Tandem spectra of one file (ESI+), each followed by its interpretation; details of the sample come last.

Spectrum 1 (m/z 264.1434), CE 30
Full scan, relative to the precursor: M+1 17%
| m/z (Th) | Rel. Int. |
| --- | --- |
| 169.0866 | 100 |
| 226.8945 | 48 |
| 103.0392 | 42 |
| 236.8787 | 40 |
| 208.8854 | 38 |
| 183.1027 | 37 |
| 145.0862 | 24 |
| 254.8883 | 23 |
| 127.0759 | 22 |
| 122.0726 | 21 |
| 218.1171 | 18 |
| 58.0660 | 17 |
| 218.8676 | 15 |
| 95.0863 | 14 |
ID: Ion C11H22NO6+, likely [M+NH4]+ of C11H18O6; structure open. Estimated probability 0.70. It comes off at 5.3 min.
Fragment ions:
- 95.0863 = C7H11+
- 103.0392 = C4H7O3+
- 122.0726 = C8H10O+•
- 127.0759 = C7H11O2+
- 145.0862 = C7H13O3+
- 169.0866 = C9H13O3+
- 183.1027 = C10H15O3+

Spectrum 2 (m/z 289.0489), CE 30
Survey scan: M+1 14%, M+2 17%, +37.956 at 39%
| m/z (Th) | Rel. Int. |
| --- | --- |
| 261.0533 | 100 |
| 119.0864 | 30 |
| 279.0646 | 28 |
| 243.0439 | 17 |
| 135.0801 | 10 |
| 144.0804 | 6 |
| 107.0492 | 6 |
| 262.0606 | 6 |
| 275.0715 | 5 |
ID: Neutral losses: CH2O2 to 243.0439. Low-mass fragments fit 119.0864 C9H11+. It comes off at 5.2 min.

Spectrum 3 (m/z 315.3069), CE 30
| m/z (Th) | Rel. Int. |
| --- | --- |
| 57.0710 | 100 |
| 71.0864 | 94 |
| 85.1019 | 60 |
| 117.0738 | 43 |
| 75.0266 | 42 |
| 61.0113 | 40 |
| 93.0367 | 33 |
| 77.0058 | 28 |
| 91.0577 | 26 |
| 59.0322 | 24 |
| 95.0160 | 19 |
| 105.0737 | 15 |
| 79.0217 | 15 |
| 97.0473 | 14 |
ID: Low-mass fragments fit 85.1019 C6H13+, 71.0864 C5H11+. It comes off at 5.3 min.

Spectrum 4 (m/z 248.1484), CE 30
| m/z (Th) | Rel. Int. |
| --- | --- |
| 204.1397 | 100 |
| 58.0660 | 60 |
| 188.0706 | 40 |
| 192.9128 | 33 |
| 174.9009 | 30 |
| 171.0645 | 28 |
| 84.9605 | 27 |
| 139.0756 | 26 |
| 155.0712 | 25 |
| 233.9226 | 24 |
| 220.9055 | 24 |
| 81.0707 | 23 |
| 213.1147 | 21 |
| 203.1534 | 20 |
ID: Tentative composition C11H22NO5+. This scan alone may not settle the call. Much of the strong signal is not assigned to this ion. It comes off at 5.3 min.

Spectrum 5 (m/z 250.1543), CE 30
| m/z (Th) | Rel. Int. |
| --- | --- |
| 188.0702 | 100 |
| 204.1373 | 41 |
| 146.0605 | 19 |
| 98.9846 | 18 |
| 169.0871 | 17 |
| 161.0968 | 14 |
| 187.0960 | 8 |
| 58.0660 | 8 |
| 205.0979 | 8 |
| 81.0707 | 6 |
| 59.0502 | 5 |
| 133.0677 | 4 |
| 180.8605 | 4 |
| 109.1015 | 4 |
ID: Ion C13H20N3O2+, likely [M+NH4]+ of C13H16N2O2; structure open. Much of the strong signal is not assigned to this ion. It comes off at 5.2 min.

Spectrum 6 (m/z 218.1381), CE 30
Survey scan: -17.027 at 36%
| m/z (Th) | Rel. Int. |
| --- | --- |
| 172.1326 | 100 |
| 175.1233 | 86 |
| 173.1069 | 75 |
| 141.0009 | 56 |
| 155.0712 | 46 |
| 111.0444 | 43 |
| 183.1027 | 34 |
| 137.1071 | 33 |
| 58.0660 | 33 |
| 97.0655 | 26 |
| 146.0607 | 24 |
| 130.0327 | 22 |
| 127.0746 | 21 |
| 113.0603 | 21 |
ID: The ion is C10H20NO4+. It comes off at 5.2 min.

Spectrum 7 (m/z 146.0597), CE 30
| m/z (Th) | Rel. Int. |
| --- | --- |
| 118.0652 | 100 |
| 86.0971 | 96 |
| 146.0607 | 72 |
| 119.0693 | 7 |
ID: The ion is C9H8NO+. This scan alone may not settle the call. Estimated probability 0.98. It comes off at 5.2 min.
Fragment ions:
- 118.0652 = C8H8N+
- 146.0607 = C9H8NO+ precursor

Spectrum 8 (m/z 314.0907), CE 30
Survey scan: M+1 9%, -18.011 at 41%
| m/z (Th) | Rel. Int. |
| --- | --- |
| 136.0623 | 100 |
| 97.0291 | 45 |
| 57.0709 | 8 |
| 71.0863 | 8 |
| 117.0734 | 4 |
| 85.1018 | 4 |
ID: Ion C11H16N5O4S+, likely [M+H]+ of C11H15N5O4S; structure open. Class: 5'-deoxyribonucleosides. Estimated probability 0.96. It comes off at 5.3 min.
Candidates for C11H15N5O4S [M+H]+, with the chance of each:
- 0.30 5'-Deoxy-5'-(methylsulfinyl)adenosine, C[S+]([O-])CC1OC(n2cnc3c(N)ncnc32)C(O)C1O
- 0.70 not listed
Fragment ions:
- 57.0709 = C4H9+
- 71.0863 = C5H11+
- 85.1018 = C6H13+
- 97.0291 = C5H5O2+
- 117.0734 = C6H13S+
- 136.0623 = C5H6N5+

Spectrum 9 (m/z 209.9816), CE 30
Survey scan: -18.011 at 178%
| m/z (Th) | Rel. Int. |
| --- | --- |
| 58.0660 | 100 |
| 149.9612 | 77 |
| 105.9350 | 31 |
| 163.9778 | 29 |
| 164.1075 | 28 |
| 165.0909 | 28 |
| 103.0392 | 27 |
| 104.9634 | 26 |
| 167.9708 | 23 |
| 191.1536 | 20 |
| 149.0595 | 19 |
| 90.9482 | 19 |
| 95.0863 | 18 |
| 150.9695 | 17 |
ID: Reads as inorganic or metal-containing ion. This scan alone may not settle the call. Estimated probability 0.78. It comes off at 5.3 min.

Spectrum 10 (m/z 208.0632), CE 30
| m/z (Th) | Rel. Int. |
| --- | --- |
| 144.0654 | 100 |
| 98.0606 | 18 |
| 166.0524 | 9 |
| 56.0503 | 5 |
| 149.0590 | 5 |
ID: [M+H]+ of C7H13NO4S; best candidate, uncertain: N-Acetylmethionine sulfoxide, CC(=O)NC(CCS(C)=O)C(=O)O. Estimated probability 0.63. It comes off at 5.3 min.
Candidates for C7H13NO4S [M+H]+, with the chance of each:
- 0.63 N-Acetylmethionine sulfoxide, CC(=O)NC(CCS(C)=O)C(=O)O
- 0.37 not listed
Fragment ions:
- 56.0503 = C3H6N+
- 98.0606 = C5H8NO+
- 144.0654 = C6H10NO3+

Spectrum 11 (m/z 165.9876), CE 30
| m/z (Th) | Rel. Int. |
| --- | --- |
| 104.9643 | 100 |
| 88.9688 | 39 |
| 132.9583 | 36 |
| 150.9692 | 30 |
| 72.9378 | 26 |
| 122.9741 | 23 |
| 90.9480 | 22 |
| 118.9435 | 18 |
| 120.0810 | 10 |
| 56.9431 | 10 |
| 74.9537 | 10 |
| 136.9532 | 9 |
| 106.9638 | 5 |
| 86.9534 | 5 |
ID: Reads as inorganic or metal-containing ion. Estimated probability 0.80. It comes off at 5.2 min.

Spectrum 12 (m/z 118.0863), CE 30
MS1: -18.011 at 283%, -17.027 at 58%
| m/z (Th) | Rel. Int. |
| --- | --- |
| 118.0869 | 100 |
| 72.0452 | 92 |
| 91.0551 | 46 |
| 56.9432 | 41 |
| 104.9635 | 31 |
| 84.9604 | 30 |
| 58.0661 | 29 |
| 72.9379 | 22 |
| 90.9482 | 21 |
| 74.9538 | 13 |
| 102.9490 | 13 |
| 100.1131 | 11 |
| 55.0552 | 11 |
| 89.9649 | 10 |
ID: Tentative composition C5H12NO2+. It comes off at 5.2 min.

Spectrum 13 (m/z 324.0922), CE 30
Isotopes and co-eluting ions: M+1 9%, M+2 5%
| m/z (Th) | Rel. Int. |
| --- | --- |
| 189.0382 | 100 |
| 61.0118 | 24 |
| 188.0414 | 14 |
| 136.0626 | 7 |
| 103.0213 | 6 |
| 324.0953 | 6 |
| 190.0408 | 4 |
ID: Ranked ion formulas (unconfirmed): C14H19N3O2PS+ (64% of fragment height). It comes off at 5.3 min.

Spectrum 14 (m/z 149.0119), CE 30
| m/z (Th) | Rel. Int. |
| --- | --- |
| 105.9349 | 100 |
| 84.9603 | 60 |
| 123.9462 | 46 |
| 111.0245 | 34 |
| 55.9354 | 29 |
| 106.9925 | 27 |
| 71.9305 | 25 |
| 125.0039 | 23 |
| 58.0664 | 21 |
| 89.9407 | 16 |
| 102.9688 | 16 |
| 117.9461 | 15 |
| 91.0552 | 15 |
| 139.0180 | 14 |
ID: Reads as inorganic or metal-containing ion. Estimated probability 0.80. It comes off at 5.3 min.

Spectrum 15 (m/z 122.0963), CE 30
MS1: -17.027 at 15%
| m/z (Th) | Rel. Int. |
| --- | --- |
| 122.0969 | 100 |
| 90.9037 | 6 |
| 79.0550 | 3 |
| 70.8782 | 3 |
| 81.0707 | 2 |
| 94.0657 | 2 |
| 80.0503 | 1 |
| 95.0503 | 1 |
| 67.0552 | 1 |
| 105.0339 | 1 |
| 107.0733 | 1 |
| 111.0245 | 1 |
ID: The ion is C8H12N+. It comes off at 5.3 min.

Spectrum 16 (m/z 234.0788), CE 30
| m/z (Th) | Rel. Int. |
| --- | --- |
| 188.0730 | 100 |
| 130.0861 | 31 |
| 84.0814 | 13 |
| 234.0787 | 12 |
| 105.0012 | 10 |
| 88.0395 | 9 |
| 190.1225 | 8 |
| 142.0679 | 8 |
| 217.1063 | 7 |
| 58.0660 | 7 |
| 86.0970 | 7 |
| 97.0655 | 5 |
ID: Ion C9H16NO4S+, likely [M+H]+ of C9H15NO4S; structure open. It comes off at 5.3 min.

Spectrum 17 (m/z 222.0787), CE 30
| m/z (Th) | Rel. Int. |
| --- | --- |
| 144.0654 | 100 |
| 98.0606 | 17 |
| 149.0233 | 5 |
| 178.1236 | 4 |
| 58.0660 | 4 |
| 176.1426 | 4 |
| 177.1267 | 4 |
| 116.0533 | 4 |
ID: Tentative composition C8H16NO4S+. The call may need more than this one scan. Estimated probability 0.81. It comes off at 5.3 min.
Candidates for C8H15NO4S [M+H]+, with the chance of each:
- 0.20 2-acetamido-4-(2-hydroxyethylsulfanyl)butanoic acid, CC(=O)NC(CCSCCO)C(=O)O
- 0.10 2-acetamido-4-ethylsulfinylbutanoic acid, CCS(=O)CCC(NC(C)=O)C(=O)O
- 0.70 not listed
Fragment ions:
- 58.0660 = C3H8N+
- 98.0606 = C5H8NO+
- 116.0533 = C5H10NS+
- 144.0654 = C6H10NO3+

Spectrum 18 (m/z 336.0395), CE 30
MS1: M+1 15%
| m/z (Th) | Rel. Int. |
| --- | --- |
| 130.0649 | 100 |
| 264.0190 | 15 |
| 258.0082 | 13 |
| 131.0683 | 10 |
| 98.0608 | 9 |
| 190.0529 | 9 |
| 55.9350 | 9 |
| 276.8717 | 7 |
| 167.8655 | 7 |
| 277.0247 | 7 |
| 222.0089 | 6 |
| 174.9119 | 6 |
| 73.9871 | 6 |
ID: Low-mass fragments fit 130.0649 C9H8N+, 98.0608 C5H8NO+. It comes off at 5.2 min.

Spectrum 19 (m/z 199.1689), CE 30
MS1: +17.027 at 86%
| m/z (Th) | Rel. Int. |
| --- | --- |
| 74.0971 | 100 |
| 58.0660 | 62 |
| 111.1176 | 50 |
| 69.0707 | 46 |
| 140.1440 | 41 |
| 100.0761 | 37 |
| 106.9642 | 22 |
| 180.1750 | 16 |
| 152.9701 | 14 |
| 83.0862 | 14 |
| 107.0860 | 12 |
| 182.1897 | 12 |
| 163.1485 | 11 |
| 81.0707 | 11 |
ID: The ion is C12H23O2+. This scan alone may not settle the call. Much of the strong signal is not assigned to this ion. It comes off at 5.2 min.

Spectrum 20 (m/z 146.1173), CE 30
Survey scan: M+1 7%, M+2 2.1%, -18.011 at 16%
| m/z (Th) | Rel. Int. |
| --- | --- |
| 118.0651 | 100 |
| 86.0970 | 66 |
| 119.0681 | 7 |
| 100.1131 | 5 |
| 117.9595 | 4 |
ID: The ion is C7H16NO2+. It comes off at 5.2 min.

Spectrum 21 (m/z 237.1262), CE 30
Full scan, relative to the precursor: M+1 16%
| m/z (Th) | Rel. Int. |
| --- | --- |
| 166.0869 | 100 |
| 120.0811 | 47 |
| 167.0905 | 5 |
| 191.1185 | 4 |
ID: Ranked ion formulas (unconfirmed): C9H21N2O3S+ (39% of fragment height). It comes off at 5.3 min.

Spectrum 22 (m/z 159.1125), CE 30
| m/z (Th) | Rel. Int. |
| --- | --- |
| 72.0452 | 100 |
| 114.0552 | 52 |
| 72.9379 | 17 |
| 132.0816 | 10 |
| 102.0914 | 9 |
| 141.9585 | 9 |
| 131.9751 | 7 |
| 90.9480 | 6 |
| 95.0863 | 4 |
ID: [M+H]+ of C7H14N2O2; a weak lead is N,N-dimethylmorpholine-4-carboxamide, CN(C)C(=O)N1CCOCC1 or something close to it. Estimated probability 0.51. It comes off at 5.2 min.
Candidates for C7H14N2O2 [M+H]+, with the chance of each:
- 0.39 N,N-dimethylmorpholine-4-carboxamide, CN(C)C(=O)N1CCOCC1
- 0.61 not listed
Fragment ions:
- 72.0452 = C3H6NO+
- 102.0914 = C5H12NO+
- 114.0552 = C5H8NO2+

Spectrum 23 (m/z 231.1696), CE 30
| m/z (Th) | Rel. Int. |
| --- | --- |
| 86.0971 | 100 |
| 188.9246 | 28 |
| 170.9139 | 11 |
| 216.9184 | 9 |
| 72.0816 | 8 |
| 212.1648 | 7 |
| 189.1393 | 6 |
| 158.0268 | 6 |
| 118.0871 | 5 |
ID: Ion C11H23N2O3+, likely [M+H]+ of C11H22N2O3; structure open. Estimated probability 0.83. It comes off at 5.3 min.
Candidates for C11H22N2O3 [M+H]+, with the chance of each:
- 0.07 CCCCNCC(=O)NC(C(=O)O)C(C)C
- 0.04 Leucylvaline, CC(C)CC(N)C(=O)NC(C(=O)O)C(C)C
- 0.89 not listed
Fragment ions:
- 72.0816 = C4H10N+
- 86.0971 = C5H12N+
- 118.0871 = C5H12NO2+

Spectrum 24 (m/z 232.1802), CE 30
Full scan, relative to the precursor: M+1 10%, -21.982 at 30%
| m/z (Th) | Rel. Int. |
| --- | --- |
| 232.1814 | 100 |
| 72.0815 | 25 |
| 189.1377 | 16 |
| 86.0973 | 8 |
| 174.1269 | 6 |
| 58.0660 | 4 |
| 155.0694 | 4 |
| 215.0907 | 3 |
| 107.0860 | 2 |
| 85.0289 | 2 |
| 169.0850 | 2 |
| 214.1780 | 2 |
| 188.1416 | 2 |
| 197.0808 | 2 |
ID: Tentative composition C14H22N3+. Estimated probability 0.51. It comes off at 5.2 min.
Fragment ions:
- 58.0660 = C3H8N+
- 72.0815 = C4H10N+
- 86.0973 = C5H12N+
- 107.0860 = C8H11+
- 232.1814 = C14H22N3+ precursor

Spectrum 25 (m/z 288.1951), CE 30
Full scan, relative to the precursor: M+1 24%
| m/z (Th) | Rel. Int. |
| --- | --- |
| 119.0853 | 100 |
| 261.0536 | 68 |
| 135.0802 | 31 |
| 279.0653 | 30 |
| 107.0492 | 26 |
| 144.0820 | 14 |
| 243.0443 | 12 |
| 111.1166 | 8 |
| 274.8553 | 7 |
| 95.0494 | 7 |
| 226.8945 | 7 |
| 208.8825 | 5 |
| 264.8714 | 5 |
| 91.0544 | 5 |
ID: Tentative composition C18H26NO2+. The call may need more than this one scan. Estimated probability 0.84. It comes off at 5.3 min.
Fragment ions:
- 91.0544 = C7H7+
- 95.0494 = C6H7O+
- 107.0492 = C7H7O+
- 111.1166 = C8H15+
- 119.0853 = C9H11+
- 135.0802 = C9H11O+

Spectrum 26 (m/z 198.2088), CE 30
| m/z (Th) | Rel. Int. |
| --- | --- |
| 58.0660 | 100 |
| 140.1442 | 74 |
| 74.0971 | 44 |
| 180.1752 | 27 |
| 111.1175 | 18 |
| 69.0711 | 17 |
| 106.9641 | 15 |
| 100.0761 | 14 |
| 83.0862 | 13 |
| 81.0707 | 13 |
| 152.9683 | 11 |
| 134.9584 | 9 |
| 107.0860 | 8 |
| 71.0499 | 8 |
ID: Low-mass fragments fit 140.1442 C9H18N+. It comes off at 5.2 min.

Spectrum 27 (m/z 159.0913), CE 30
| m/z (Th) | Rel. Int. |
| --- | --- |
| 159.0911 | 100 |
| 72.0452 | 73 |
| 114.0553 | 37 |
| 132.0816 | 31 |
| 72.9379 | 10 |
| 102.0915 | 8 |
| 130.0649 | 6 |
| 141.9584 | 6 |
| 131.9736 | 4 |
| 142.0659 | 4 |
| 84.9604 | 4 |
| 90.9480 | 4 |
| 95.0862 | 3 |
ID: Tentative composition C10H11N2+. It comes off at 5.2 min.

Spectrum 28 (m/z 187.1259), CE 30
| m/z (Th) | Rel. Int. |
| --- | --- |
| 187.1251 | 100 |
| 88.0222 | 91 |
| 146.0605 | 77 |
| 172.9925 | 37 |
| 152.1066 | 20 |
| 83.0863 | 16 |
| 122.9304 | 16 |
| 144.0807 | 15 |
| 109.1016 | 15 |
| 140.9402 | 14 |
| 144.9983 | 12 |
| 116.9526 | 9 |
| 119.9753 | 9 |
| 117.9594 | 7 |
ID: Low-mass fragments fit 109.1016 C8H13+, 83.0863 C6H11+. It comes off at 5.3 min.

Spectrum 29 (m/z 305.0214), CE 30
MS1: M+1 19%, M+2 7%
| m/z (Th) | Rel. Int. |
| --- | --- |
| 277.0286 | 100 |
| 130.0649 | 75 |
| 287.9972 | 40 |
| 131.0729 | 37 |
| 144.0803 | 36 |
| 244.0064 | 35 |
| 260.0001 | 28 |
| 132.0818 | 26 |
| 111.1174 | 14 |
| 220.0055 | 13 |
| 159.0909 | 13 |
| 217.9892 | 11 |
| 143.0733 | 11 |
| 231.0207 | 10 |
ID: Reads as iron adduct ion (FeC12H13N2O4+). Estimated probability 0.62. It comes off at 5.2 min.

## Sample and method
Sample origin: Homo sapiens
MS platform: Agilent 6545 QTOF
Preparation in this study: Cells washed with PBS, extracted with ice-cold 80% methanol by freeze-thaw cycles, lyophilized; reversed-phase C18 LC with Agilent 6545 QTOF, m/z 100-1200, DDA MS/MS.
Sample: genotype: KDM2B knockdown (shKDM2B); material: breast cancer cells; extract: 80% methanol; strain: MDA-MB-231; chromatography: Reversed phase; Agilent InfityLab Poroshell 120 SB-C18 (100 x 2.1mm, 2.7um)
Title: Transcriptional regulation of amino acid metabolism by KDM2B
